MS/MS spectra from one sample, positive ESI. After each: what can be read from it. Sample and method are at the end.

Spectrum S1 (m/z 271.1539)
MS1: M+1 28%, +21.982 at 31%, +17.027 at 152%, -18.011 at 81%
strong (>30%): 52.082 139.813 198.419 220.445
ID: Tentative composition C14H23O5+. This ion alone may not settle the call. Much of the strong signal is not assigned to this ion. Observed at 609 s. Energy setting: 30.

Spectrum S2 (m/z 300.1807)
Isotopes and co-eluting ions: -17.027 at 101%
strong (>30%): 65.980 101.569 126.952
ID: Tentative composition C15H26NO5+. A better scan would help confirm this. Much of the strong signal is not assigned to this ion. Observed at 609 s. Energy setting: 30.

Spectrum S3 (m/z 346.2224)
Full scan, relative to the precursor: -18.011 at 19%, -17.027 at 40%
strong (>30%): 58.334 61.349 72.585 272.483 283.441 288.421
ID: Tentative composition C17H32NO6+. A better scan would help confirm this. Much of the strong signal is not assigned to this ion. Observed at 610 s. Energy setting: 30.

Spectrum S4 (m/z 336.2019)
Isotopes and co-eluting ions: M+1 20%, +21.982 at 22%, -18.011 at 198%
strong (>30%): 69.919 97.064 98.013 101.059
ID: Tentative composition C15H30NO7+. This ion alone may not settle the call. Observed at 610 s. Energy setting: 30.
Assigned peaks: 97.064 C6H9O+ | 101.059 C5H9O2+

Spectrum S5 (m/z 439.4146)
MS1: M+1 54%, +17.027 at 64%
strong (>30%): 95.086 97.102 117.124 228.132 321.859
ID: Tentative composition C28H55O3+. A better scan would help confirm this. Much of the strong signal is not assigned to this ion. Observed at 611 s. Energy setting: 30.

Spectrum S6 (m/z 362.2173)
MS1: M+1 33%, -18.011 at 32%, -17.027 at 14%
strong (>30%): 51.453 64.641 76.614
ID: Tentative composition C17H32NO7+. A better scan would help confirm this. Much of the strong signal is not assigned to this ion. Observed at 611 s. Energy setting: 30.

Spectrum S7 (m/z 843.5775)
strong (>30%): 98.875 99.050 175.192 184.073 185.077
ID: Tentative composition C45H82N2O10P+. The selected precursor is its M+2 isotope peak. Observed at 610 s. Energy setting: 30.

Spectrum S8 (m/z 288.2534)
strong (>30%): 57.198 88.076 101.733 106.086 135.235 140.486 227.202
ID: Lauryl diethanolamide, CCCCCCCCCCCC(=O)N(CCO)CCO or a close isomer (C16H33NO3, [M+H]+). The spectrum may be mixed. Observed at 609 s. Energy setting: 30.

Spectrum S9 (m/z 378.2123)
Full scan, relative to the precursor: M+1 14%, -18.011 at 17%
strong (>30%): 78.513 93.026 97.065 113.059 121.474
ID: Ion formula C17H32NO8+; adduct and structure open. A better scan would help confirm this. Much of the strong signal is not assigned to this ion. Observed at 610 s. Energy setting: 30.

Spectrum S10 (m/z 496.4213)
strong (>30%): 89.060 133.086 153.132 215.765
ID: Likely formula C26H54O7 ([M+NH4]+, ion C26H58NO7+). A better scan would help confirm this. Observed at 610 s. Energy setting: 30.
Structure candidates for C26H54O7 [M+NH4]+, most likely first: 0.28 3,6,9,12,15,18-Hexaoxadotriacontan-1-ol, CCCCCCCCCCCCCCOCCOCCOCCOCCOCCOCCO | 0.05 CCCCCCCCCCCCC(C)OCCOCCOCCOCCOCCOCCO (in silico) | 0.67 not listed

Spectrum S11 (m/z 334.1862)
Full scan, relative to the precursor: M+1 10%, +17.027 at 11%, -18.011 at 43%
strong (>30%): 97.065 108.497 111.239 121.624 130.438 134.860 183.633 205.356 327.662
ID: Ion formula C15H28NO7+; adduct and structure open. A better scan would help confirm this. Much of the strong signal is not assigned to this ion. Observed at 610 s. Energy setting: 30.

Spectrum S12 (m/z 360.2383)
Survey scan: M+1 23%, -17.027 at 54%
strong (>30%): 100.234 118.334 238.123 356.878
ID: Tentative composition C18H34NO6+. A better scan would help confirm this. Much of the strong signal is not assigned to this ion. Observed at 610 s. Energy setting: 30.

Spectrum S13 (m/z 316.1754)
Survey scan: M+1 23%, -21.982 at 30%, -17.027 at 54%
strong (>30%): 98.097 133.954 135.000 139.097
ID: Ion formula C15H26NO6+; adduct and structure open. A better scan would help confirm this. Much of the strong signal is not assigned to this ion. Observed at 610 s. Energy setting: 30.

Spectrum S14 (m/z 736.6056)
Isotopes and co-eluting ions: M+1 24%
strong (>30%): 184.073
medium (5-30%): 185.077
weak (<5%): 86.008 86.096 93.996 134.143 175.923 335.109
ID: A weak lead: PC O-32:1, C40H80NO7P, [M+NH4]+. The selected precursor is its M+1 isotope peak. Observed at 610 s. Energy setting: 30.

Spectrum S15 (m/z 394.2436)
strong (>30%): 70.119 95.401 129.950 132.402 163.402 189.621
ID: Tentative composition C18H36NO8+. This ion alone may not settle the call. Much of the strong signal is not assigned to this ion. The spectrum may be mixed. Observed at 610 s. Energy setting: 30.

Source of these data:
Species: Caenorhabditis elegans
Acquired on: Thermo Orbitrap ID-X Tribrid
Run details: material: whole worms (day 1 adults); genotype: wild type; medium: NGM plates with OP50, 51 mM NaCl; time: day 1 adult; method: positive mode lipidomics, C18; sample source: C.Elegans tissue
Study: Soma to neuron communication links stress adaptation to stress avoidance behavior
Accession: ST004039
